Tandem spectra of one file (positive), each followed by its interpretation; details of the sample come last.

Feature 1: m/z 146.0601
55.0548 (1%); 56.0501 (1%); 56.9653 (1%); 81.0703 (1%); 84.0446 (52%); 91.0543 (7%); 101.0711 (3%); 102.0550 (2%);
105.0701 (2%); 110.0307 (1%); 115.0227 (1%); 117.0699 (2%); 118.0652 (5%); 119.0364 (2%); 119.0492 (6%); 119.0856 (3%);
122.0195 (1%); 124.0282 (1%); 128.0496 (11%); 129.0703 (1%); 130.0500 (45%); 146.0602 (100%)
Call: Ion formula C9H8NO+; adduct and structure open. RT 121 s.

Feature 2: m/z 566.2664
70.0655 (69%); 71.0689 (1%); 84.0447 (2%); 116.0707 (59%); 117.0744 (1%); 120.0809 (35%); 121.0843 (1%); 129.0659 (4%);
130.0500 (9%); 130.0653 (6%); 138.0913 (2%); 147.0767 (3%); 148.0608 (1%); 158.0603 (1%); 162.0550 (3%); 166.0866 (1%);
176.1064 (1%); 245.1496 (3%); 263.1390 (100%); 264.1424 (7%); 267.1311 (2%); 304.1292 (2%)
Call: Fragments with one fitting formula: 130.0653 C9H8N+, 130.0500 C5H8NO3+, 120.0809 C8H10N+, 116.0707 C5H10NO2+, 70.0655 C4H8N+. RT 121 s.

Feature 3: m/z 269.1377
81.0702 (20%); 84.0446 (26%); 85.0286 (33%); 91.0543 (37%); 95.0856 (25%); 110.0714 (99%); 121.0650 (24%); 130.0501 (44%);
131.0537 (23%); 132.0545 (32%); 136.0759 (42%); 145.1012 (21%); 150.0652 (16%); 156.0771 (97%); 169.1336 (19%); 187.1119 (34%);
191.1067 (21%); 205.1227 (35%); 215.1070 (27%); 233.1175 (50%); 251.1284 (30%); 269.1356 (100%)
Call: Mass differences fit H2O to 251.1284, 2 H2O to 233.1175, 3 H2O to 215.1070, CH2O2 + H2O to 205.1227. Fragments with one fitting formula: 145.1012 C11H13+, 95.0856 C7H11+, 91.0543 C7H7+, 85.0286 C4H5O2+, 84.0446 C4H6NO+, 81.0702 C6H9+. RT 122 s.

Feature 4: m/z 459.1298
120.0657 (2%); 182.0497 (63%) = C6H8N5S+; 183.0531 (1%); 208.0290 (100%) = C7H6N5OS+; 209.0319 (3%); 327.0870 (49%) = C11H15N6O4S+ (piece *n1cnc2c(NC(=O)NC(C(=O)O)C(C)O)nc(SC)nc21); 328.0894 (2%)
Call: Likely CSc1nc(NC(=O)NC(C(=O)O)C(C)O)c2ncn(C3OC(CO)C(O)C3O)c2n1 (C16H22N6O8S, [M+H]+). Likely class: Purine nucleosides. (p = 0.74). RT 122 s.
Structure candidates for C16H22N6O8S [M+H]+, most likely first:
CSc1nc(NC(=O)NC(C(=O)O)C(C)O)c2ncn(C3OC(CO)C(O)C3O)c2n1, p=0.74
something else, p=0.26

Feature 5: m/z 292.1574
60.0813 (10%) = C3H10N+; 85.0286 (12%) = C4H5O2+; 89.0421 (100%) = C4H9S+; 90.0455 (1%); 130.0864 (4%) = C6H12NO2+; 131.0527 (2%); 144.1021 (3%); 145.0497 (2%);
185.0810 (5%) = C9H13O4+; 230.1386 (2%); 233.0843 (5%) = C10H17O4S+ (loss of C3H9N); 245.0954 (1%); 292.1575 (58%) = C13H26NO4S+ precursor
Call: Tentative composition C13H26NO4S+. This scan alone may not settle the call. (p = 0.77). RT 122 s.

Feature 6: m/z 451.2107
60.0813 (24%) = C3H10N+; 85.0286 (39%) = C4H5O2+; 91.0544 (8%) = C7H7+; 105.0700 (4%) = C8H9+; 119.0857 (65%) = C9H11+; 121.1013 (3%) = C9H13+; 126.0221 (67%) = C2H8NO3S+; 133.1013 (3%) = C10H13+;
137.0962 (32%) = C9H13O+; 144.1020 (14%) = C7H14NO2+; 147.0806 (42%) = C10H11O+; 162.1127 (7%) = C7H16NO3+; 165.0912 (43%) = C10H13O2+; 183.1019 (6%) = C10H15O3+; 267.1230 (8%) = C14H19O5+; 275.0742 (5%);
290.1053 (13%) = C12H20NO5S+; 325.2121 (7%) = C17H29N2O4+; 326.1961 (53%) = C17H28NO5+; 327.2001 (4%); 392.1376 (4%) = C16H26NO8S+ (loss of C3H9N); 451.2105 (100%) = C19H35N2O8S+ precursor
Call: Likely formula C19H34N2O8S ([M+H]+, ion C19H35N2O8S+). (p = 0.72). RT 123 s.
Structure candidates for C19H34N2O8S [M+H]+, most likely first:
C[N+](C)(C)CC(CC(=O)[O-])OC(=O)CCCCCCC=CC(=O)NCCS(=O)(=O)O (in silico), p=0.17
something else, p=0.83

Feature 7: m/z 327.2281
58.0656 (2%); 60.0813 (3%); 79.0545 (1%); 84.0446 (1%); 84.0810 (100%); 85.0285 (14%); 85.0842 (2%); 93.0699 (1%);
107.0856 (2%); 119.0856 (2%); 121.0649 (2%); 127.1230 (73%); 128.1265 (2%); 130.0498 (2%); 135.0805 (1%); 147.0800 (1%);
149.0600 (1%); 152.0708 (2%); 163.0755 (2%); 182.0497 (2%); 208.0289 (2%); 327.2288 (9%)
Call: Ranked ion formulas (unconfirmed): C17H31N2O4+ (score 0.54, explains 87%). Under C17H31N2O4+: peaks explained: 127.1230 C7H15N2+, 85.0285 C4H5O2+, 84.0810 C5H10N+. RT 124 s.

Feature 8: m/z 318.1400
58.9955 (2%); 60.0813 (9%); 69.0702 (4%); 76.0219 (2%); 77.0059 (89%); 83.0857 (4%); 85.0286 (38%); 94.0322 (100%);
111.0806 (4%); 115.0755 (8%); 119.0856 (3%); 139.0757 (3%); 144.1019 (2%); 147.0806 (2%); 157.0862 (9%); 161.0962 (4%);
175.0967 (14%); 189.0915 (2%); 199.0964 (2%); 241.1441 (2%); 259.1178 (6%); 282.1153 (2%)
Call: Fragments with one fitting formula: 85.0286 C4H5O2+, 60.0813 C3H10N+. RT 125 s.

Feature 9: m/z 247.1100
71.0495 (11%) = C4H7O+; 83.0606 (12%) = C4H7N2+; 83.0857 (11%) = C6H11+; 84.0446 (88%) = C4H6NO+; 85.0286 (8%) = C4H5O2+; 91.0544 (97%) = C7H7+; 93.0700 (8%) = C7H9+; 95.0857 (7%) = C7H11+;
101.0711 (9%) = C4H9N2O+; 102.0551 (14%) = C4H8NO2+; 119.0856 (7%) = C9H11+; 129.0658 (59%) = C5H9N2O2+; 130.0500 (41%) = C5H8NO3+; 131.0536 (15%); 133.1013 (18%) = C10H13+; 136.0758 (100%) = C8H10NO+;
147.1169 (10%) = C11H15+ (loss of C2N2O3); 151.1120 (8%) = C10H15O+ (loss of C3N2O2); 169.1225 (19%); 193.1227 (8%); 211.1332 (11%); 229.1434 (8%)
Call: Likely formula C13H14N2O3 ([M+H]+, ion C13H15N2O3+). (p = 0.82). RT 125 s.

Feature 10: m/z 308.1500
60.0449 (12%) = C2H6NO+; 67.0547 (17%) = C5H7+; 71.0495 (54%) = C4H7O+; 81.0701 (13%) = C6H9+; 85.0286 (8%) = C4H5O2+; 85.0650 (63%) = C5H9O+; 91.0543 (15%) = C7H7+; 93.0700 (9%) = C7H9+;
105.0700 (10%) = C8H9+; 107.0856 (16%) = C8H11+; 109.1013 (33%) = C8H13+; 113.0421 (9%); 122.0271 (14%); 125.0963 (10%) = C8H13O+; 130.0500 (19%) = C5H8NO3+; 133.1013 (70%) = C10H13+;
151.1120 (65%) = C10H15O+; 169.1225 (100%) = C10H17O2+; 173.0633 (32%); 187.1330 (9%) = C10H19O3+; 291.1255 (30%); 308.1519 (23%) = C16H22NO5+ precursor
Call: Tentative composition C16H22NO5+. This scan alone may not settle the call. (p = 0.72). RT 126 s.

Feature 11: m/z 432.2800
85.0286 (2%); 86.0966 (13%); 87.0442 (5%) = C4H7O2+; 89.0598 (100%) = C4H9O2+ (piece *CCOCCO); 97.0650 (2%); 131.0704 (2%); 132.1020 (3%); 133.0860 (63%) = C6H13O3+ (piece *CCOCCOCCO);
134.0894 (2%); 142.1227 (2%); 173.1288 (2%); 177.1123 (17%) = C8H17O4+ (piece *CCOCCOCCOCCO); 187.1443 (4%); 189.0872 (2%); 197.1289 (3%); 201.1235 (3%);
215.1395 (3%); 219.1345 (7%); 221.1383 (3%); 284.1601 (3%); 371.2278 (2%); 415.2542 (12%) = C18H39O10+ (loss of NH3)
Call: Likely Nonaethylene glycol, OCCOCCOCCOCCOCCOCCOCCOCCOCCO (C18H38O10, [M+NH4]+). (p = 0.79). RT 126 s.
Structure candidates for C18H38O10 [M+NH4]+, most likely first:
Nonaethylene glycol, OCCOCCOCCOCCOCCOCCOCCOCCOCCO, p=0.79
something else, p=0.21

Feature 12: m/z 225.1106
79.0544 (2%) = C6H7+; 85.0286 (6%) = C4H5O2+; 86.9900 (2%); 91.0544 (4%) = C7H7+; 95.0493 (2%) = C6H7O+; 105.0699 (3%) = C8H9+; 107.0492 (7%) = C7H7O+; 109.0286 (3%) = C6H5O2+;
119.0856 (9%) = C9H11+; 125.0598 (10%) = C7H9O2+; 133.1012 (5%) = C10H13+ (loss of H5NaO4); 137.0961 (3%) = C9H13O+ (loss of CH5NaO3); 141.1022 (2%); 143.0857 (3%); 147.0805 (7%) = C10H11O+ (loss of H7NaO3); 161.0963 (15%);
165.0912 (6%) = C10H13O2+ (loss of H5NaO2); 171.0806 (2%); 179.1064 (5%); 189.0911 (12%); 207.1006 (7%) = C10H16NaO3+ (loss of H2O); 225.1102 (100%) = C10H18NaO4+ precursor
Call: Likely formula C10H18O4 ([M+Na]+, ion C10H18NaO4+). Another ion of the same compound would help confirm this. (p = 0.86). RT 127 s.

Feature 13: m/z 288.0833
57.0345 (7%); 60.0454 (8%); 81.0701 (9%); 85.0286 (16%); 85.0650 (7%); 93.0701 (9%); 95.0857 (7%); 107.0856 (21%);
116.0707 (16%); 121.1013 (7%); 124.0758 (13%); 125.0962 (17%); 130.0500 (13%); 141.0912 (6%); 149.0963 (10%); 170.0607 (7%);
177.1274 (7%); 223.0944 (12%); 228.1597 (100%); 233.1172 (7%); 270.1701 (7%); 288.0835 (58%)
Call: Fragments with one fitting formula: 130.0500 C5H8NO3+, 121.1013 C9H13+, 116.0707 C5H10NO2+, 107.0856 C8H11+, 95.0857 C7H11+, 93.0701 C7H9+, 85.0286 C4H5O2+, 81.0701 C6H9+. RT 128 s.

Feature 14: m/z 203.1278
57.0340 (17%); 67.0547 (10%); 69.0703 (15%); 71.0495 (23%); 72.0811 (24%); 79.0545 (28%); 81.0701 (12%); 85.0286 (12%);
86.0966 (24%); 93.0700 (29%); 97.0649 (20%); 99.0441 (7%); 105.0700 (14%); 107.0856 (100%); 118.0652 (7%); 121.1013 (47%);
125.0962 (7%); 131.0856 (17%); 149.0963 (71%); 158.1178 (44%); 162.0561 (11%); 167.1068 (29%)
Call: Mass differences fit 2 H2O to 167.1068, 3 H2O to 149.0963. Fragments with one fitting formula: 118.0652 C8H8N+, 86.0966 C5H12N+, 85.0286 C4H5O2+, 81.0701 C6H9+, 72.0811 C4H10N+, 71.0495 C4H7O+, 69.0703 C5H9+, 67.0547 C5H7+, 57.0340 C3H5O+. RT 129 s.

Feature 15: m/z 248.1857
60.0449 (94%) = C2H6NO+; 67.0546 (12%) = C5H7+; 70.0655 (13%) = C4H8N+; 81.0701 (19%) = C6H9+; 84.0446 (61%) = C4H6NO+; 91.0544 (62%) = C7H7+; 93.0700 (15%) = C7H9+; 95.0856 (16%) = C7H11+;
102.0551 (30%) = C4H8NO2+; 107.0857 (12%) = C8H11+; 121.0649 (12%) = C8H9O+; 129.0657 (26%); 130.0500 (39%) = C5H8NO3+; 133.1013 (12%) = C10H13+; 136.0758 (39%) = C8H10NO+; 173.0600 (12%);
182.1541 (17%) = C11H20NO+ (loss of CH6O3); 185.0600 (14%); 194.1541 (48%) = C12H20NO+ (loss of 3 H2O); 212.1648 (40%) = C12H22NO2+ (loss of 2 H2O); 230.1753 (66%) = C12H24NO3+ (loss of H2O); 248.1858 (100%) = C12H26NO4+ precursor
Call: A weak lead: SPB 12:1;O4, C12H25NO4, [M+H]+. (p = 0.56). RT 129 s.

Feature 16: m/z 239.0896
74.0604 (6%); 79.0545 (4%) = C6H7+; 81.0701 (3%) = C6H9+; 85.0286 (6%) = C4H5O2+; 91.0544 (11%) = C7H7+; 93.0700 (4%) = C7H9+; 95.0857 (3%) = C7H11+; 102.0551 (8%);
105.0701 (4%) = C8H9+; 107.0493 (3%) = C7H7O+; 107.0857 (4%) = C8H11+; 119.0857 (7%) = C9H11+; 120.0657 (10%); 121.0644 (3%) = C8H9O+; 133.0650 (3%) = C9H9O+; 135.0806 (4%) = C9H11O+;
147.0807 (4%) = C10H11O+ (loss of H5NaO4); 153.0549 (4%) = C8H9O3+ (loss of C2H7NaO2); 163.0756 (6%) = C10H11O2+ (loss of H5NaO3); 179.0704 (9%) = C10H11O3+ (loss of H5NaO2); 193.0860 (5%); 239.0893 (100%) = C10H16NaO5+ precursor
Call: Likely formula C10H16O5 ([M+Na]+, ion C10H16NaO5+). Another ion of the same compound would help confirm this. (p = 0.86). RT 129 s.

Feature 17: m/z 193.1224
83.0858 (7%) = C6H11+; 91.0543 (16%) = C7H7+; 93.0700 (8%) = C7H9+; 105.0336 (11%) = C7H5O+ (loss of C5H12O); 105.0700 (21%) = C8H9+ (loss of C4H8O2); 107.0856 (12%) = C8H11+ (loss of C4H6O2); 111.0805 (10%) = C7H11O+ (loss of C5H6O); 117.0699 (5%) = C9H9+ (loss of C3H8O2);
119.0856 (14%) = C9H11+ (loss of C3H6O2); 131.0857 (9%) = C10H11+ (loss of C2H6O2); 133.0651 (7%) = C9H9O+ (loss of C3H8O); 133.1013 (100%) = C10H13+ (loss of C2H4O2); 135.0805 (7%) = C9H11O+ (loss of C3H6O); 146.0602 (32%); 147.0636 (8%); 147.0807 (7%) = C10H11O+ (loss of C2H6O);
147.1170 (41%) = C11H15+ (loss of CH2O2); 151.1119 (4%) = C10H15O+ (loss of C2H2O); 157.1015 (4%) = C12H13+ (loss of 2 H2O); 165.1276 (7%) = C11H17O+ (loss of CO); 175.1119 (20%) = C12H15O+ (loss of H2O); 193.1225 (24%) = C12H17O2+ precursor
Call: Likely Jasmonic acid, CCC=CCC1C(=O)CCC1CC(=O)O or a close isomer (C12H18O3, [M+H-H2O]+). (p = 0.79). RT 129 s.
Structure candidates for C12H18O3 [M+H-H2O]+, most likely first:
Jasmonic acid, CCC=CCC1C(=O)CCC1CC(=O)O, p=0.37
something else, p=0.63

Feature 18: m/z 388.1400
60.0813 (7%) = C3H10N+; 70.0655 (11%) = C4H8N+; 71.0495 (7%) = C4H7O+; 84.0810 (7%) = C5H10N+; 85.0286 (26%) = C4H5O2+; 88.0395 (12%) = C3H6NO2+; 93.0700 (6%) = C7H9+; 97.0108 (13%) = C5H5S+;
105.0700 (7%) = C8H9+; 114.0551 (42%) = C5H8NO2+; 116.0708 (9%) = C5H10NO2+; 142.0501 (17%) = C6H8NO3+; 145.1012 (7%) = C11H13+; 160.0607 (100%) = C6H10NO4+; 173.0964 (6%) = C12H13O+; 181.0320 (11%) = C9H9O2S+;
191.1068 (13%) = C12H15O2+; 265.0889 (10%) = C14H17O3S+; 283.0996 (8%) = C14H19O4S+; 310.1103 (17%) = C15H20NO4S+ (loss of C2H6O3); 324.1261 (7%) = C16H22NO4S+ (loss of CH2O2 + H2O); 370.1324 (7%) = C17H24NO6S+ (loss of H2O)
Call: Likely formula C17H25NO7S ([M+H]+, ion C17H26NO7S+). (p = 0.88). RT 130 s.

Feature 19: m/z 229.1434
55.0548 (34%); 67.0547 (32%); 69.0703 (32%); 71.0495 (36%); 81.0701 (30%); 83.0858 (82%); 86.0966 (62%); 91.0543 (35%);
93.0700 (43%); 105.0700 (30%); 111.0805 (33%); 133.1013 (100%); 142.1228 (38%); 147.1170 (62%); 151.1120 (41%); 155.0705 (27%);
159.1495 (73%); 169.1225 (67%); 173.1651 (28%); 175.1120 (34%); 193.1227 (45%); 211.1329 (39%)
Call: Mass differences fit H2O to 211.1329, 2 H2O to 193.1227, C2H4O2 to 169.1225, C6H10O4 to 83.0858. Fragments with one fitting formula: 93.0700 C7H9+, 86.0966 C5H12N+, 83.0858 C6H11+, 81.0701 C6H9+, 71.0495 C4H7O+, 69.0703 C5H9+, 67.0547 C5H7+, 55.0548 C4H7+. RT 130 s.

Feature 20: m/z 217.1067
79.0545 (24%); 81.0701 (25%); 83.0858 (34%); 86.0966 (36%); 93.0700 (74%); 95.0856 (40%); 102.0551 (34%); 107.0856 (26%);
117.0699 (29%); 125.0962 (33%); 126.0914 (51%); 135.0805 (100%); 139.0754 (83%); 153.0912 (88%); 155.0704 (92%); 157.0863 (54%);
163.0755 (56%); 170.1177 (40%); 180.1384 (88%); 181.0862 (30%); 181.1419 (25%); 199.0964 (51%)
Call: Mass differences fit H2O to 199.0964, 3 H2O to 163.0755, C2H4O2 to 157.0863, CH2O2 + H2O to 153.0912. Fragments with one fitting formula: 157.0863 C8H13O3+, 107.0856 C8H11+, 95.0856 C7H11+, 93.0700 C7H9+, 86.0966 C5H12N+, 83.0858 C6H11+, 81.0701 C6H9+, 79.0545 C6H7+. RT 130 s.

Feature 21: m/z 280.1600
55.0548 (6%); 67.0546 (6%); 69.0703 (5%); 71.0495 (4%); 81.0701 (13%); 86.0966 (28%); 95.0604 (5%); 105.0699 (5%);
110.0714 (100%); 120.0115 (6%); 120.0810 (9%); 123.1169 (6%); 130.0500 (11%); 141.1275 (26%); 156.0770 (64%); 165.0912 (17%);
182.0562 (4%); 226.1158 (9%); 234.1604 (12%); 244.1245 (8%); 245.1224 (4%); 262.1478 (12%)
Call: Fragments with one fitting formula: 67.0546 C5H7+, 55.0548 C4H7+. RT 131 s.

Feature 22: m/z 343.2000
60.0813 (32%) = C3H10N+; 79.0545 (7%) = C6H7+; 85.0286 (100%) = C4H5O2+; 86.0319 (8%); 91.0543 (6%) = C7H7+; 93.0700 (18%) = C7H9+; 107.0491 (9%) = C7H7O+; 107.0856 (9%) = C8H11+;
117.0699 (12%) = C9H9+; 121.0648 (8%) = C8H9O+; 135.0805 (39%) = C9H11O+; 136.0838 (6%); 139.0754 (9%) = C8H11O2+; 144.1020 (9%) = C7H14NO2+; 145.0649 (6%) = C10H9O+; 153.0911 (16%) = C9H13O2+;
163.0755 (63%) = C10H11O2+; 164.0790 (12%); 181.0860 (30%) = C10H13O3+; 182.0895 (5%); 265.1070 (8%); 343.1950 (28%)
Call: Tentative composition C18H28N2NaO3+. Another ion of the same compound would help confirm this. (p = 0.57). RT 132 s.

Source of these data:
Species: Homo sapiens
Acquired on: Q Exactive
Sample metadata: method: C18 positive ESI, Q Exactive; extract: methanol; clinical group: healthy; material: urine
Project: Amerindians UrbanizationGradient
MassIVE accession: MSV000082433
